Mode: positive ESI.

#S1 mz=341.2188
    84.0800 / 106 C5H10N+
    86.0606 / 168 C4H8NO+
    86.0966 / 290 C5H12N+
    110.0710 / 999 C5H8N3+
    120.0813 / 489 C8H10N+
    129.0999 / 110
    130.0477 / 117
    141.0655 / 93 C6H9N2O2+
    147.0758 / 183 C5H11N2O3+
    155.0919 / 457 C6H11N4O+
    158.0939 / 96
    186.0879 / 149 C7H12N3O3+
    227.1023 / 98 C10H15N2O4+
    244.1285 / 185 C10H18N3O4+ loss of C6H11N
    249.0992 / 175
    260.1160 / 102
    266.1256 / 253 C13H18N2O4+•
    284.1396 / 95
    287.1228 / 141
    288.1109 / 233
    305.1342 / 181
    323.1483 / 304
Annotation: C16H29N4O4+; most likely C16H28N4O4 as [M+H]+. No structure assigned. tR 2.2 min.

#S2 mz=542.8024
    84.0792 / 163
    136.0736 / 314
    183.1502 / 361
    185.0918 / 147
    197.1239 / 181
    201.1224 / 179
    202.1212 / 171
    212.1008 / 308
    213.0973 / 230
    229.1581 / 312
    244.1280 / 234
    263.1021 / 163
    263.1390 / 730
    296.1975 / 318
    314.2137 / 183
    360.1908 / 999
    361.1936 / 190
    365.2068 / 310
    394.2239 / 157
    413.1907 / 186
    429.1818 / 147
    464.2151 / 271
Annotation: Formula: undetermined. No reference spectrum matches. tR 3.0 min.

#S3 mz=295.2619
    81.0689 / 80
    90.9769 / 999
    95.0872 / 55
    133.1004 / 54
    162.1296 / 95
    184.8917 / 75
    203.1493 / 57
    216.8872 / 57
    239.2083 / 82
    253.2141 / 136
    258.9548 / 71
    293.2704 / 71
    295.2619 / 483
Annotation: Mass differences fit C3H6 to 253.2141. Formula: undetermined. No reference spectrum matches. tR 6.7 min.

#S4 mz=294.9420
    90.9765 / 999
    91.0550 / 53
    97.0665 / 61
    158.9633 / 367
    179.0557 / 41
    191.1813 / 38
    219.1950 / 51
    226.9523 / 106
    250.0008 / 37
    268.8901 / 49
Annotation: Reads as inorganic or metal-containing ion. tR 6.7 min.

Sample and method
Acquired on: maXis
Preparation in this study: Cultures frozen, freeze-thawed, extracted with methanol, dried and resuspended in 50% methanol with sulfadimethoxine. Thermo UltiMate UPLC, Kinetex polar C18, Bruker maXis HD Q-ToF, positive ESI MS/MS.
This injection: run type: medium control; extract: methanol; strain: Bacteroides fragilis CL05T00C42; method: polar C18 reverse phase, positive ESI, maXis Q-ToF; time: 72 h anaerobic incubation; medium: reinforced clostridial medium with bile salts
Dataset: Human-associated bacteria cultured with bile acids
